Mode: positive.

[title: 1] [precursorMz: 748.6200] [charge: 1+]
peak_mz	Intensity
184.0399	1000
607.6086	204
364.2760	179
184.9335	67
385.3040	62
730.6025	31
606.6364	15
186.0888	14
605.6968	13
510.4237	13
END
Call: Best ion formula, uncertain: C42H87NO7P+. A better scan would help confirm this. Elutes at 56.0 min.

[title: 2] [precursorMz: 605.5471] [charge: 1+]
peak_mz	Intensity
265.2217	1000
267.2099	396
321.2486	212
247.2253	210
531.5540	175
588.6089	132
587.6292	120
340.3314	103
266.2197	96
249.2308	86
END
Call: Ion formula C39H73O4+; adduct and structure open. A better scan would help confirm this. Elutes at 56.0 min.

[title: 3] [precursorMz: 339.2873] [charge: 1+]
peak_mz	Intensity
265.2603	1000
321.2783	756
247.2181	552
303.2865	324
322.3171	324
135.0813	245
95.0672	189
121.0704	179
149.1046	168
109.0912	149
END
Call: Best ion formula, uncertain: C21H39O3+. May be an in-source fragment. Some main peaks are unassigned, so the spectrum may be mixed. Elutes at 56.4 min.

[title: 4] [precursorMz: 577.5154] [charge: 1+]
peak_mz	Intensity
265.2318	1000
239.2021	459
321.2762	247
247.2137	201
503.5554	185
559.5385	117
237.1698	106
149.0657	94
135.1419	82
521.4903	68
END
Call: Ion formula C37H69O4+; adduct and structure open. A better scan would help confirm this. Elutes at 56.4 min.

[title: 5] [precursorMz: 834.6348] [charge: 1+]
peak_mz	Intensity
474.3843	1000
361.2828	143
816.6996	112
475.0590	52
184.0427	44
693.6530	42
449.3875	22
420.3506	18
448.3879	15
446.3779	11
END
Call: Ion formula C49H89NO7P+; adduct and structure open. A better scan would help confirm this. Estimated probability 0.91. Elutes at 56.5 min.
Assigned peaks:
  693.6530 C48H85O2+

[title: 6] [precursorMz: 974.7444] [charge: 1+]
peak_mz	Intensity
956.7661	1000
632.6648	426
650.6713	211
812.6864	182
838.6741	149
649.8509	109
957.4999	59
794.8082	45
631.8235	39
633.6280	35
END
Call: Best ion formula, uncertain: C54H104NO13+. Some main peaks are unassigned, so the spectrum may be mixed. Elutes at 56.6 min.

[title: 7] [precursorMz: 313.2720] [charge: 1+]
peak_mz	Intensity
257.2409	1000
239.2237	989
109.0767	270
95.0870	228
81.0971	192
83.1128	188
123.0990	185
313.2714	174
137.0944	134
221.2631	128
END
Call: Ion formula C19H37O3+; adduct and structure open. A better scan would help confirm this. Some main peaks are unassigned, so the spectrum may be mixed. Elutes at 56.7 min.

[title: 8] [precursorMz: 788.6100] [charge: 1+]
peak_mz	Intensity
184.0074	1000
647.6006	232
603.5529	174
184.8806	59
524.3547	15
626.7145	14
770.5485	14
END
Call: Best ion formula, uncertain: C44H87NO8P+. A better scan would help confirm this. Elutes at 56.8 min.

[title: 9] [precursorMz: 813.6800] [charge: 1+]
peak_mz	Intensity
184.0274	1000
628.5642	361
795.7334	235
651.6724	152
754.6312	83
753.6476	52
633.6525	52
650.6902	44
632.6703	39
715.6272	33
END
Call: C47H94N2O6P+; most likely C47H93N2O6P as [M+H]+. No structure assigned. A better scan would help confirm this. Estimated probability 0.72. Elutes at 56.8 min.
Assigned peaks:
  184.0274 C8H9O3P+•
  633.6525 C43H85O2+
  651.6724 C42H87N2O2+
  753.6476 C46H90O5P+ loss of CH4N2O

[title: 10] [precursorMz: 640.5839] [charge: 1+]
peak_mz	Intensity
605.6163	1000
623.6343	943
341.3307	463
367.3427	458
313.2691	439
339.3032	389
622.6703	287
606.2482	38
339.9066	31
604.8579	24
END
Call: Best ion formula, uncertain: C39H78NO5+. A better scan would help confirm this. Some main peaks are unassigned, so the spectrum may be mixed. Elutes at 56.8 min.

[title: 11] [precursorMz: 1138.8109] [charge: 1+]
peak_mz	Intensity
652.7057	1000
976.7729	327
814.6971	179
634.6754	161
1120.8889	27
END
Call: Best ion formula, uncertain: C60H116NO18+. A better scan would help confirm this. Elutes at 56.9 min.

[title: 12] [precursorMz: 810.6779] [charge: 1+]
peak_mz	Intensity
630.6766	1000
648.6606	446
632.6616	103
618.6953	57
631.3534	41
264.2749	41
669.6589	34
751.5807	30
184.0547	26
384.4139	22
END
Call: Best ion formula, uncertain: C48H92NO8+. A better scan would help confirm this. Elutes at 56.9 min.

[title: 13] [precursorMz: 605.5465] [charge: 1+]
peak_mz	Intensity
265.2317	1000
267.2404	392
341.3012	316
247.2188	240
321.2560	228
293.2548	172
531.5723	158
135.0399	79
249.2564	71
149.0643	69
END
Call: Best ion formula, uncertain: C39H73O4+. Elutes at 57.0 min.

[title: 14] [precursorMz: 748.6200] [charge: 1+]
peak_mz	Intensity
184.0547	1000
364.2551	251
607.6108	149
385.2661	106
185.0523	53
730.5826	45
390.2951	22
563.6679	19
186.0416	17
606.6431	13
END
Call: Best ion formula, uncertain: C42H87NO7P+. A better scan would help confirm this. Some main peaks are unassigned, so the spectrum may be mixed. Elutes at 57.0 min.

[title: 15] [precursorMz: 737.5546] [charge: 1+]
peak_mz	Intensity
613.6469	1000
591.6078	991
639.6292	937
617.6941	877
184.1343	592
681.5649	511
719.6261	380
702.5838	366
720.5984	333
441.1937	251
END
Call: Best ion formula, uncertain: C42H78N2O6P+. A better scan would help confirm this. Some main peaks are unassigned, so the spectrum may be mixed. Elutes at 57.0 min.

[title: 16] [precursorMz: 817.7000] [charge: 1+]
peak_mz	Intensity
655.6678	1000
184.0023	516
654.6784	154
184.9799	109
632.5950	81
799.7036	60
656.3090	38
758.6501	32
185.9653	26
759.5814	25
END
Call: Best ion formula, uncertain: C47H96N2O6P+. The selected precursor is its M+2 isotope peak. Estimated probability 0.53. Elutes at 57.0 min.

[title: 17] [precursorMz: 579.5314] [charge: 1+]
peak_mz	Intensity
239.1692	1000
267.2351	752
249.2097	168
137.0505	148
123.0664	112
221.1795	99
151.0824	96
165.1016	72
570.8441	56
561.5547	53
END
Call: Ion formula C37H71O4+; adduct and structure open. A better scan would help confirm this. Elutes at 57.2 min.

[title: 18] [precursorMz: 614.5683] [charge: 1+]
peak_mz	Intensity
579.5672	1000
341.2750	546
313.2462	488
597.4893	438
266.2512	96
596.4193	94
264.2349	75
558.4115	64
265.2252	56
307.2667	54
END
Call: Best ion formula, uncertain: C37H76NO5+. Some main peaks are unassigned, so the spectrum may be mixed. Elutes at 57.2 min.

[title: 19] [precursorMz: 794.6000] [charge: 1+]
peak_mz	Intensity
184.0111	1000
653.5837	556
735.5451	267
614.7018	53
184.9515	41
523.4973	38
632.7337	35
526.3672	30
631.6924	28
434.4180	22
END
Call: Best ion formula, uncertain: C46H85NO7P+. A better scan would help confirm this. Some main peaks are unassigned, so the spectrum may be mixed. Elutes at 57.2 min.

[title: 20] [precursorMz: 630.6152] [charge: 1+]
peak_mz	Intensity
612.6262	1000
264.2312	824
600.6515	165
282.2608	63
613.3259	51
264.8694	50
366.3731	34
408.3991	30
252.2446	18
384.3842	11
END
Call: Ion formula C42H80NO2+; adduct and structure open. A better scan would help confirm this. Some main peaks are unassigned, so the spectrum may be mixed. Elutes at 57.5 min.

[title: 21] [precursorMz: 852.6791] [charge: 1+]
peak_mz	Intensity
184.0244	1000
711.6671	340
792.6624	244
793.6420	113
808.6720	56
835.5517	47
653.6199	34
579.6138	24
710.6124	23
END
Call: Best ion formula, uncertain: C50H95NO7P+. A better scan would help confirm this. Elutes at 57.5 min.

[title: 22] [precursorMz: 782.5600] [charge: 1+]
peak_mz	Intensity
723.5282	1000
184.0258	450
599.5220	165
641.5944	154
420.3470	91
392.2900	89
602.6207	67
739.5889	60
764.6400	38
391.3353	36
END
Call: Tentatively the lipid PC 34:1 (C42H82NO8P, [M+Na]+). A better scan would help confirm this. Estimated probability 0.70. Elutes at 57.5 min.
Assigned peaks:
  641.5944 C40H82O3P+

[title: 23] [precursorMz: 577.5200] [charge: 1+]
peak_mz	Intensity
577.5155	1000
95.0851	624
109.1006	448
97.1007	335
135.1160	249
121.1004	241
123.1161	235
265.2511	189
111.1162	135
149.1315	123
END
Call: By mass alone: 149.1315 C11H17+, 135.1160 C10H15+, 123.1161 C9H15+, 121.1004 C9H13+, 111.1162 C8H15+, 109.1006 C8H13+, 97.1007 C7H13+, 95.0851 C7H11+. Elutes at 57.7 min.

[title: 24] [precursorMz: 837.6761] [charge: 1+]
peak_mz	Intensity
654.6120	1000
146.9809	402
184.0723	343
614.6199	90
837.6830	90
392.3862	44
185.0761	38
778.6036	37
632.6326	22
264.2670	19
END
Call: Probably SM 42:1;O2, C47H95N2O6P, as [M+Na]+. Estimated probability 0.80. Elutes at 58.0 min.
Assigned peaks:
  146.9809 C2H5NaO4P+
  392.3862 C26H50NO+
  654.6120 C42H81NNaO2+
  837.6830 C47H95N2NaO6P+ precursor

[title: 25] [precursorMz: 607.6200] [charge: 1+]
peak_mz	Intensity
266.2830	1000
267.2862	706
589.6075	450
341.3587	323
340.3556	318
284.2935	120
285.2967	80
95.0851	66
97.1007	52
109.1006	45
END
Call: By mass alone: 97.1007 C7H13+, 95.0851 C7H11+. Elutes at 58.1 min.

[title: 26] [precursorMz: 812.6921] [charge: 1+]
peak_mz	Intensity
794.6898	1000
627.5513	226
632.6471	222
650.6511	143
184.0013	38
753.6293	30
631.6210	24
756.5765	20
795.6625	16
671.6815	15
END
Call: Ion formula C48H94NO8+; adduct and structure open. Elutes at 58.1 min.

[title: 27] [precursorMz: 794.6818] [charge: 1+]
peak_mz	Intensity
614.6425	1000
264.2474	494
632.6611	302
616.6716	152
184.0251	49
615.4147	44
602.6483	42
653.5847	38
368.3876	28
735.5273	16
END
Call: Ion formula C48H92NO7+; adduct and structure open. A better scan would help confirm this. Elutes at 58.2 min.

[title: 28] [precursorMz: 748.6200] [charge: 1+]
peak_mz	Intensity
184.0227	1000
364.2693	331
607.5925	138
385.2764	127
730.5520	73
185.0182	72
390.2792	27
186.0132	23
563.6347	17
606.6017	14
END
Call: Best ion formula, uncertain: C42H87NO7P+. A better scan would help confirm this. Elutes at 58.2 min.

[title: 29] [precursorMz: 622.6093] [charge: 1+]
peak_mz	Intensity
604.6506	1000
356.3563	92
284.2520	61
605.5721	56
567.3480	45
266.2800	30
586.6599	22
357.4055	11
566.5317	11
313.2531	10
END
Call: Ion formula C40H80NO3+; adduct and structure open. A better scan would help confirm this. Elutes at 58.2 min.

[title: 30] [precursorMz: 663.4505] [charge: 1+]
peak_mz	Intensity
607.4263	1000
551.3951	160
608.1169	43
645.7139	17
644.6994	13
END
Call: Likely Tris(2,4-di-tert-butylphenyl)phosphate, CC(C)(C)c1ccc(OP(=O)(Oc2ccc(C(C)(C)C)cc2C(C)(C)C)Oc2ccc(C(C)(C)C)cc2C(C)(C)C)c(C(C)(C)C)c1 (C42H63O4P, [M+H]+). A better scan would help confirm this. Estimated probability 0.74. Elutes at 58.4 min.
Assigned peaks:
  607.4263 C39H60O3P+ loss of C3H4O
Structure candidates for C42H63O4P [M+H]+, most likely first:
  Tris(2,4-di-tert-butylphenyl)phosphate, CC(C)(C)c1ccc(OP(=O)(Oc2ccc(C(C)(C)C)cc2C(C)(C)C)Oc2ccc(C(C)(C)C)cc2C(C)(C)C)c(C(C)(C)C)c1 (0.74)
  tris(3,5-ditert-butylphenyl) phosphate, CC(C)(C)c1cc(OP(=O)(Oc2cc(C(C)(C)C)cc(C(C)(C)C)c2)Oc2cc(C(C)(C)C)cc(C(C)(C)C)c2)cc(C(C)(C)C)c1 (0.04)
  other (0.22)

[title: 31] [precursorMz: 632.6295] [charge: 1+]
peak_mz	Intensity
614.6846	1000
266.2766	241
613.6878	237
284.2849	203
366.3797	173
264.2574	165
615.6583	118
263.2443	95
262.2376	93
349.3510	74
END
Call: Reads as inorganic or metal-containing ion. Estimated probability 0.80. Elutes at 58.5 min.

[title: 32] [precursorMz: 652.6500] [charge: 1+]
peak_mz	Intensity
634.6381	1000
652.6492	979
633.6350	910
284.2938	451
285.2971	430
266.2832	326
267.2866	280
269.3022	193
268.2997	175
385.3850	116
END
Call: Losses from the precursor: H2O to 634.6381. Elutes at 58.6 min.

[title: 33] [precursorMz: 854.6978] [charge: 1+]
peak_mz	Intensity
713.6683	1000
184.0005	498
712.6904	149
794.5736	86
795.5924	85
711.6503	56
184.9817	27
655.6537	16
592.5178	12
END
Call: Best ion formula, uncertain: C50H97NO7P+. A better scan would help confirm this. Estimated probability 0.51. Elutes at 58.7 min.
Assigned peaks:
  184.0005 C3H7NO6P+

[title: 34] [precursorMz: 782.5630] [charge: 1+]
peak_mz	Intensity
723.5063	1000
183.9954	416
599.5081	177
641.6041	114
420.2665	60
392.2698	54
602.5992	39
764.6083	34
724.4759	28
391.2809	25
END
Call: Best ion formula, uncertain: C42H82NNaO8P+. Some main peaks are unassigned, so the spectrum may be mixed. Elutes at 58.7 min.

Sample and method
Sample origin: Homo sapiens
Acquired on: LTQ Orbitrap Velos
Preparation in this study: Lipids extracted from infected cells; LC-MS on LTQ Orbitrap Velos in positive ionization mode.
Time: 48 h post-infection
Dose: MOI 5
Method: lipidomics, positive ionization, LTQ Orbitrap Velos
Material: cells
Strain: 2B4
Treatment: icSARS-CoV infection
Project: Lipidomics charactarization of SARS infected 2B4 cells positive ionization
